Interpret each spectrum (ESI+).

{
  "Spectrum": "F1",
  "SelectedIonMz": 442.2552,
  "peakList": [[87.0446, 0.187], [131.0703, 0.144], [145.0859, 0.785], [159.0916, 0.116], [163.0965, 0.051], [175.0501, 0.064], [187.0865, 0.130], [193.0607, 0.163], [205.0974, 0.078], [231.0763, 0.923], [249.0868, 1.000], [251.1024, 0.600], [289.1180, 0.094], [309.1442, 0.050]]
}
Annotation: Fragments with one fitting formula: 131.0703 C6H11O3+, 87.0446 C4H7O2+. Observed at 8.1 min.

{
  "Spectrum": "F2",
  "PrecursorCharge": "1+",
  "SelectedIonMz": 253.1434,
  "peakList": [[91.0547, 0.182, "C7H7+"], [93.0703, 0.238, "C7H9+"], [95.0496, 0.204, "C6H7O+"], [105.0702, 0.466, "C8H9+"], [107.0858, 0.314, "C8H11+"], [109.0651, 0.229, "C7H9O+"], [115.0756, 0.451, "C6H11O2+"], [119.0857, 0.585, "C9H11+"], [121.1013, 0.231, "C9H13+"], [123.0806, 0.218, "C8H11O+"], [133.0649, 0.279, "C9H9O+"], [133.1012, 0.882, "C10H13+"], [135.0804, 0.195, "C9H11O+"], [137.0597, 0.538, "C8H9O2+"], [137.0961, 0.244, "C9H13O+"], [139.0754, 0.190, "C8H11O2+"], [147.0805, 0.250, "C10H11O+"], [147.1168, 0.601, "C11H15+"], [151.0754, 0.330, "C9H11O2+"], [151.1117, 0.333, "C10H15O+"], [157.1012, 0.248, "C12H13+"], [161.0597, 0.236], [161.0960, 0.831, "C11H13O+"], [165.0910, 0.312, "C10H13O2+"], [175.1117, 1.000, "C12H15O+"], [179.0701, 0.232, "C10H11O3+"], [179.1066, 0.590, "C11H15O2+"], [193.0859, 0.480, "C11H13O3+"], [193.1223, 0.941, "C12H17O2+"], [203.1066, 0.519, "C13H15O2+"], [207.1377, 0.324, "C13H19O2+"], [211.0957, 0.252], [221.0824, 0.212], [221.1171, 0.863, "C13H17O3+"], [235.1327, 0.343, "C14H19O3+"], [253.1425, 0.381, "C14H21O4+ (precursor)"]]
}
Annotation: C14H21O4+; most likely C14H20O4 as [M+H]+. No structure assigned. Confidence 0.77. Observed at 8.0 min.

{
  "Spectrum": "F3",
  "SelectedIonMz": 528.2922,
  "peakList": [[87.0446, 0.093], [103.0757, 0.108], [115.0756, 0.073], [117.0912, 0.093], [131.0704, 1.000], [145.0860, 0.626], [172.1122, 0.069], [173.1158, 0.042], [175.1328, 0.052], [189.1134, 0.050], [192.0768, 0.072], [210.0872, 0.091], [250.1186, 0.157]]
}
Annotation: Fragments with one fitting formula: 172.1122 C12H14N+, 145.0860 C7H13O3+, 131.0704 C6H11O3+, 117.0912 C6H13O2+, 115.0756 C6H11O2+, 103.0757 C5H11O2+, 87.0446 C4H7O2+. Observed at 8.1 min.

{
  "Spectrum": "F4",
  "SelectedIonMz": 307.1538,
  "peakList": [[95.0860, 0.163, "C7H11+"], [105.0702, 0.158, "C8H9+"], [107.0858, 0.157, "C8H11+"], [119.0857, 0.188, "C9H11+"], [131.0856, 0.153, "C10H11+"], [133.1012, 0.167, "C10H13+"], [143.0856, 0.220, "C11H11+"], [145.1012, 0.246, "C11H13+"], [159.0805, 0.221, "C11H11O+"], [159.1168, 0.243, "C12H15+"], [171.0803, 0.557, "C12H11O+"], [173.0961, 0.270, "C12H13O+"], [187.0753, 0.270, "C12H11O2+"], [187.1117, 0.330, "C13H15O+"], [189.1272, 0.166, "C13H17O+"], [197.0597, 0.273], [201.0909, 0.222, "C13H13O2+"], [201.1273, 0.227, "C14H17O+"], [205.1222, 0.157, "C13H17O2+"], [215.0703, 1.000], [215.1056, 0.356], [229.0860, 0.270, "C14H13O3+"], [229.1224, 0.362, "C15H17O2+"], [229.1579, 0.171], [233.0808, 0.254, "C13H13O4+"], [233.1167, 0.213], [243.0650, 0.409], [247.0965, 0.304, "C14H15O4+"], [247.1330, 0.411, "C15H19O3+"], [257.0808, 0.193], [257.1173, 0.205, "C16H17O3+"], [275.0915, 0.751], [275.1277, 0.350, "C16H19O4+"], [289.1437, 0.154, "C17H21O4+"], [289.1796, 0.223], [307.1532, 0.297, "C17H23O5+ (precursor)"]]
}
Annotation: The ion is C17H23O5+. Confidence 0.95. Observed at 8.1 min.
Structure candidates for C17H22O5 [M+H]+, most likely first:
  Viscidulin B, C=C1CC(OC(C)=O)C2C(C)C(=O)OC2C2C1CC1OC12C: 0.13
  CC(=O)OC1CC(=O)C(C)=C2C3OC(=O)C(C)C3CCC21C: 0.05
  CC(=O)OC1CC2(C)CCC3C(C)C(=O)OC3C2=C(C)C1=O: 0.04
  none of these: 0.78

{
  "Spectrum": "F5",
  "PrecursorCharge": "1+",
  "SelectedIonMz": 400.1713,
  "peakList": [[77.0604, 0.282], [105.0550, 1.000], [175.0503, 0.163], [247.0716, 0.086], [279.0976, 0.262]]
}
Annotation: Fragments with one fitting formula: 105.0550 C4H9O3+, 77.0604 C3H9O2+. Tentative formulas, best first: C17H26N3O8+ 0.44. Observed at 8.0 min.

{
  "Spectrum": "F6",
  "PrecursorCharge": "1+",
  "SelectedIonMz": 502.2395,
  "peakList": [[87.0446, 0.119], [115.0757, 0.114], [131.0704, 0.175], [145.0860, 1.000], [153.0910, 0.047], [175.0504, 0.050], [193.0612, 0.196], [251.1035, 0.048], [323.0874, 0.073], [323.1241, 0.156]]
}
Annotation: Fragments with one fitting formula: 145.0860 C7H13O3+, 131.0704 C6H11O3+, 115.0757 C6H11O2+, 87.0446 C4H7O2+. Observed at 8.1 min.

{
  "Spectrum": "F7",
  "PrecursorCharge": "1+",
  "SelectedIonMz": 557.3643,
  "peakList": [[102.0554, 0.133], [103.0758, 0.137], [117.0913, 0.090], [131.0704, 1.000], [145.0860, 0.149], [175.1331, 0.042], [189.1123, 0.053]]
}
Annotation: Fragments with one fitting formula: 145.0860 C7H13O3+, 131.0704 C6H11O3+, 117.0913 C6H13O2+, 103.0758 C5H11O2+, 102.0554 C4H8NO2+. Tentative formulas, best first: C25H53N2O11+ 0.13. Observed at 8.1 min.

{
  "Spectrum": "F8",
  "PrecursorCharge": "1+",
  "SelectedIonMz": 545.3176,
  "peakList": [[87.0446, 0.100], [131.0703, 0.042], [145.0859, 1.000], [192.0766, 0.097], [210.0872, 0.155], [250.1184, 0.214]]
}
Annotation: Fragments with one fitting formula: 145.0859 C7H13O3+, 87.0446 C4H7O2+. Observed at 8.1 min.

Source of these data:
Source given for the study: environmental samples
MS platform: Q Exactive
Preparation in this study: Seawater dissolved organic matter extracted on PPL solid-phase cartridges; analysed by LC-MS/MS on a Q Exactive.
This injection: material: seawater dissolved organic matter (PPL extract); setting: coastal survey (MBHUI); extract: PPL solid phase extraction
Data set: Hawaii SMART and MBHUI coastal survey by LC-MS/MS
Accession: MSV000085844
